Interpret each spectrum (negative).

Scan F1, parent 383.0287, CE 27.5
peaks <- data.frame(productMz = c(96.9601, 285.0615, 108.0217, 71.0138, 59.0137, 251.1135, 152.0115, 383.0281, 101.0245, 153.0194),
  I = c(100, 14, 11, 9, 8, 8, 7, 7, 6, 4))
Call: Tentative composition C12H15O12S-.
Peaks:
- 383.0281 precursor
- 153.0194 C7H5O4-
- 108.0217 C6H4O2-•
- 101.0245 C4H5O3-
- 96.9601 HO4S-
- 71.0138 C3H3O2-
- 59.0137 C2H3O2-

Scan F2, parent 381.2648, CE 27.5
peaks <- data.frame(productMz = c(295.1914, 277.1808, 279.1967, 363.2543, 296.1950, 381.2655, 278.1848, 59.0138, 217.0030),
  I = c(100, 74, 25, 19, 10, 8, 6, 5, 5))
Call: Likely formula C22H38O5 ([M-H]-, ion C22H37O5-). Class: Fatty Acyls.
Peaks:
- 381.2655 precursor
- 363.2543 C22H35O4-
- 279.1967 C17H27O3-
- 277.1808 C17H25O3-
- 59.0138 C2H3O2-

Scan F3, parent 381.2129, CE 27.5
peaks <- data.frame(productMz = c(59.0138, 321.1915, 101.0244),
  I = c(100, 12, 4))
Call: Tentative composition C17H33O9-.
Peaks:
- 101.0244 C4H5O3-
- 59.0138 C2H3O2-

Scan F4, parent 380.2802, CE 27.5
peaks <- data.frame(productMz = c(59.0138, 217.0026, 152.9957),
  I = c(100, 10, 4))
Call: Tentative composition C22H38NO4-.
Peaks:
- 59.0138 C2H3O2-
Chance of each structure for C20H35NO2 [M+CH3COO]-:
- rosiptor, C=C1CCC2C(CN)C(C3(C)CCC(O)CC3CO)CCC12C (0.30)
- something else (0.70)

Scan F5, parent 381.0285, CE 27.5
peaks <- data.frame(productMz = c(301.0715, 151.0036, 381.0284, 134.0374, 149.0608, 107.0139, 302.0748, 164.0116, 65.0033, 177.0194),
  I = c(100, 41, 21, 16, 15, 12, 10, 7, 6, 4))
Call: Likely formula C16H14O9S ([M-H]-, ion C16H13O9S-).

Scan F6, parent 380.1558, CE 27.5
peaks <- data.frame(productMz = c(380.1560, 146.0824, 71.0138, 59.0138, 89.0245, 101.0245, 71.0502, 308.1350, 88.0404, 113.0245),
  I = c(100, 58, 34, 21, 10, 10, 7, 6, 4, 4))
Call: [M-H]- of C15H27NO10; probably CC(C)(COC1OC(CO)C(O)C(O)C1O)C(O)C(=O)NCCC(=O)O or a near isomer.
Peaks:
- 380.1560 precursor
- 146.0824 C6H12NO3-
- 113.0245 C5H5O3-
- 101.0245 C4H5O3-
- 89.0245 C3H5O3-
- 88.0404 C3H6NO2-
- 71.0502 C4H7O-
- 71.0138 C3H3O2-
- 59.0138 C2H3O2-
Chance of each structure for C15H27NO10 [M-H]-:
- CC(C)(COC1OC(CO)C(O)C(O)C1O)C(O)C(=O)NCCC(=O)O (0.70)
- something else (0.30)

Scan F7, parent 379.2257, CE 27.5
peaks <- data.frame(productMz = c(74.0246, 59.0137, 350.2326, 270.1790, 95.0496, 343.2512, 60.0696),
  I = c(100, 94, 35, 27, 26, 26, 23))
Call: Neutral losses: HCl to 343.2512. By mass alone: 74.0246 C2H4NO2-, 59.0137 C2H3O2-. No confident formula. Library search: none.

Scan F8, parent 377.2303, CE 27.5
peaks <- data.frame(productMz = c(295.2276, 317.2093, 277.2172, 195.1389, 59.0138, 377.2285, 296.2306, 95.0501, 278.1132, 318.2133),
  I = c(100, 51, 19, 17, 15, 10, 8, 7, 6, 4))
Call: Neutral losses: C2H4O2 to 317.2093. By mass alone: 95.0501 C6H7O-, 59.0138 C2H3O2-. No confident formula. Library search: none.

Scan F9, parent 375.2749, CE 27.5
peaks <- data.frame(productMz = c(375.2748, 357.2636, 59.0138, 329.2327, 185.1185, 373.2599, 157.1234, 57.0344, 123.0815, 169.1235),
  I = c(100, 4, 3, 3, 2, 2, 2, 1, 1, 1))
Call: Ion formula C20H39O6-; adduct and structure open.
Peaks:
- 375.2748 precursor
- 185.1185 C10H17O3-
- 169.1235 C10H17O2-
- 157.1234 C9H17O2-
- 123.0815 C8H11O-
- 59.0138 C2H3O2-
- 57.0344 C3H5O-

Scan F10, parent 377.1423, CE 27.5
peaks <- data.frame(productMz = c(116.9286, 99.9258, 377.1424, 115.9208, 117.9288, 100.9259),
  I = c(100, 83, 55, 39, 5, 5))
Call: Reads as iron adduct ion (FeC16H32NO3Cl-).

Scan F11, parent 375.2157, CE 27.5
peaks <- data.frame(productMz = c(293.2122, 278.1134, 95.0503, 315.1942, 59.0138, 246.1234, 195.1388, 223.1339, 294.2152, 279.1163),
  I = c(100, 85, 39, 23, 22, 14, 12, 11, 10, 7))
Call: By mass alone: 95.0503 C6H7O-, 59.0138 C2H3O2-. No confident formula. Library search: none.

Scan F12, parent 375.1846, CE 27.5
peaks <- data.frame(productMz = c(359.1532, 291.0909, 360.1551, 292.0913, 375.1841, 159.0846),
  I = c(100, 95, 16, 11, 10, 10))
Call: Candidate ion formulas, none certain: C20H28N2O3P- (score 0.50, explains 59%). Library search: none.

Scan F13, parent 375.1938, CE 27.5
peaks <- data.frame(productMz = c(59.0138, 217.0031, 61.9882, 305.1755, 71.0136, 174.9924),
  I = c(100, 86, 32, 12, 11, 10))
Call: By mass alone: 71.0136 C3H3O2-, 59.0138 C2H3O2-. No confident formula. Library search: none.

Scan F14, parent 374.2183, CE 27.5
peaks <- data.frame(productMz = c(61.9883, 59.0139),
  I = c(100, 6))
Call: By mass alone: 59.0139 C2H3O2-. Candidate ion formulas, none certain: C18H32NO7- (score 0.81, explains 76%). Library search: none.

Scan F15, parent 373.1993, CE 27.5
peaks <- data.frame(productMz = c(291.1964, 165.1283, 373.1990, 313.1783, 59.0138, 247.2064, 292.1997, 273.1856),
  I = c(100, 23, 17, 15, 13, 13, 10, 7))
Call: Neutral losses: C2H4O2 to 313.1783. By mass alone: 59.0138 C2H3O2-. No confident formula. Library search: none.

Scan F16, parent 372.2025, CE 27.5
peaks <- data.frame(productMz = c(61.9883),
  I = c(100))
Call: Candidate ion formulas, none certain: C18H30NO7- (score 0.83, explains 77%). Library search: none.

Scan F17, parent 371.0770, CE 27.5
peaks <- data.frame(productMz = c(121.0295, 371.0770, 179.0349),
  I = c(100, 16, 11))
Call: Likely formula C19H16O8 ([M-H]-, ion C19H15O8-).
Peaks:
- 371.0770 precursor
- 179.0349 C9H7O4-
- 121.0295 C7H5O2-

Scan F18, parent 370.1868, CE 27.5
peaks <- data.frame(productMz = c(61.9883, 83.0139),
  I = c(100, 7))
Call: By mass alone: 83.0139 C4H3O2-. Candidate ion formulas, none certain: C18H28NO7- (score 0.80, explains 64%). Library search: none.

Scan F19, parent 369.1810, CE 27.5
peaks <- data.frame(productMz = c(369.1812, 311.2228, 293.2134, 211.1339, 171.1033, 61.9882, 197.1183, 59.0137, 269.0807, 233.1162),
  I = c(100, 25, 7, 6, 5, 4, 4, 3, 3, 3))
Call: By mass alone: 171.1033 C9H15O3-, 59.0137 C2H3O2-. No confident formula. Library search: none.

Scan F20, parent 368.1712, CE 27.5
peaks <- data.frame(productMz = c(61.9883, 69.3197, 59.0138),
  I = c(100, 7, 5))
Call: Ion formula C18H26NO7-; adduct and structure open.
Peaks:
- 59.0138 C2H3O2-

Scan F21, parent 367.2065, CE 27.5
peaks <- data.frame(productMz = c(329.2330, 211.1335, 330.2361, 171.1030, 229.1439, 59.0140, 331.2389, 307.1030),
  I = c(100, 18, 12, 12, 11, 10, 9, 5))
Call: By mass alone: 171.1030 C9H15O3-, 59.0140 C2H3O2-. No confident formula. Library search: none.

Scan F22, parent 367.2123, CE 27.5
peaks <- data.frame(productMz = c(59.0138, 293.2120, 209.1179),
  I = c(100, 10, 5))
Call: Tentative composition C20H31O6-.
Peaks:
- 59.0138 C2H3O2-

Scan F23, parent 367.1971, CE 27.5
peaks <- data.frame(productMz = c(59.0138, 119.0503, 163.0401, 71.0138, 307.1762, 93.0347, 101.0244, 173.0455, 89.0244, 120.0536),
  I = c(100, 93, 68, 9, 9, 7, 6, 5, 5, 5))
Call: By mass alone: 119.0503 C8H7O-, 101.0244 C4H5O3-, 93.0347 C6H5O-, 89.0244 C3H5O3-, 71.0138 C3H3O2-, 59.0138 C2H3O2-. No confident formula. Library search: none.

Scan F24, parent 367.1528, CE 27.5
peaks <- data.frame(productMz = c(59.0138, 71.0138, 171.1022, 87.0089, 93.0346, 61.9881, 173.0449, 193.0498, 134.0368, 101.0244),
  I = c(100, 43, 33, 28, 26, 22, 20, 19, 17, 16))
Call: By mass alone: 101.0244 C4H5O3-, 93.0346 C6H5O-, 87.0089 C3H3O3-, 71.0138 C3H3O2-, 59.0138 C2H3O2-. No confident formula. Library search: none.

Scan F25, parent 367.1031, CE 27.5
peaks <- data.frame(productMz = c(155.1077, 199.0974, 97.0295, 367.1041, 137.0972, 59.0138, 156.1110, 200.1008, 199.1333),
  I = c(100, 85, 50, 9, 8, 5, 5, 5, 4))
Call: By mass alone: 155.1077 C9H15O2-, 137.0972 C9H13O-, 97.0295 C5H5O2-, 59.0138 C2H3O2-. No confident formula. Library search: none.

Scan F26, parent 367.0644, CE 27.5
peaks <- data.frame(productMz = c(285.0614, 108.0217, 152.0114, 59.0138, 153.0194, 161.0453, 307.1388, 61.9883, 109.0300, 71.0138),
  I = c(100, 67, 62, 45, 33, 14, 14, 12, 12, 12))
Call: By mass alone: 109.0300 C6H5O2-, 71.0138 C3H3O2-, 59.0138 C2H3O2-. No confident formula. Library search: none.

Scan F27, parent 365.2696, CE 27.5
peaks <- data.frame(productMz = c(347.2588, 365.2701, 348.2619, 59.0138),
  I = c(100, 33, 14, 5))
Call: Likely formula C22H38O4 ([M-H]-, ion C22H37O4-).

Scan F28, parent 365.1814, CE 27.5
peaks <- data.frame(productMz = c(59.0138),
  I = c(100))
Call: Tentative composition C16H29O9-.
Peaks:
- 59.0138 C2H3O2-

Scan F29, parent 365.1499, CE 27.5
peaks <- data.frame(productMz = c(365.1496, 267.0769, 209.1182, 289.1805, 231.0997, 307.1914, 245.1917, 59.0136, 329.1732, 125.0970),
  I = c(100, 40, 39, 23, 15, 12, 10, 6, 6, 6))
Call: Neutral losses: HCl to 329.1732. By mass alone: 59.0136 C2H3O2-. No confident formula. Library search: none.

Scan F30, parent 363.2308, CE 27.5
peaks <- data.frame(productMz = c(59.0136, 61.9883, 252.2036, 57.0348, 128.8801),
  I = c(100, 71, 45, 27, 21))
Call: By mass alone: 59.0136 C2H3O2-, 57.0348 C3H5O-. No confident formula. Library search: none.

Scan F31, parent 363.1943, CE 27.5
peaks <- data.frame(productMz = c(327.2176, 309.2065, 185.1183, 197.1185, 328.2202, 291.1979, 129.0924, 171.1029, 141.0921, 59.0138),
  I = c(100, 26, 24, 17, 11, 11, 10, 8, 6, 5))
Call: Likely formula C18H32O5 ([M+Cl]-, ion C18H32ClO5-).

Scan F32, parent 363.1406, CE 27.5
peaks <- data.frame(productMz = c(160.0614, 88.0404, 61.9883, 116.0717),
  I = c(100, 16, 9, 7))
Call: Likely (NAM)-A, CC(=O)NC1C(O)OC(CO)C(O)C1OC(C)C(=O)NC(C)C(=O)O (C14H24N2O9, [M-H]-).
Peaks:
- 160.0614 C6H10NO4- (*OC(C)C(=O)NC(C)C(=O)O)
- 116.0717 C5H10NO2-
- 88.0404 C3H6NO2-
Chance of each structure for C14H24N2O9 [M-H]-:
- (NAM)-A, CC(=O)NC1C(O)OC(CO)C(O)C1OC(C)C(=O)NC(C)C(=O)O (0.70)
- CC(=O)NC(C=O)C(OC(C)C(=O)NC(C)C(=O)O)C(O)C(O)CO (0.16)
- CC(=O)N(C(=O)C(C)OC1C(N)C(O)OC(CO)C1O)C(C)C(=O)O (0.04)
- something else (0.10)

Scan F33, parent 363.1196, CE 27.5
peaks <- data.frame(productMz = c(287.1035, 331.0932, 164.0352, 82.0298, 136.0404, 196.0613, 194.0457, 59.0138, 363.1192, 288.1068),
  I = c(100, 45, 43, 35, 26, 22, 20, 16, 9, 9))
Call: Likely formula C17H20N2O7 ([M-H]-, ion C17H19N2O7-).
Peaks:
- 363.1192 precursor
- 196.0613 C9H10NO4-
- 194.0457 C9H8NO4-
- 164.0352 C8H6NO3-
- 136.0404 C7H6NO2-
- 82.0298 C4H4NO-
- 59.0138 C2H3O2-

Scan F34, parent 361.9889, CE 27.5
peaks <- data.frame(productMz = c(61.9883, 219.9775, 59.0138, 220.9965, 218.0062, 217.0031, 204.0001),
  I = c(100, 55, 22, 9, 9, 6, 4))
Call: By mass alone: 59.0138 C2H3O2-. Candidate ion formulas, none certain: C13H7ClF2NO7- (score 0.25, explains 83%). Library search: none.

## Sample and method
Source given for the study: Boehmeria nivea
Mass spectrometer: Q Exactive
Title: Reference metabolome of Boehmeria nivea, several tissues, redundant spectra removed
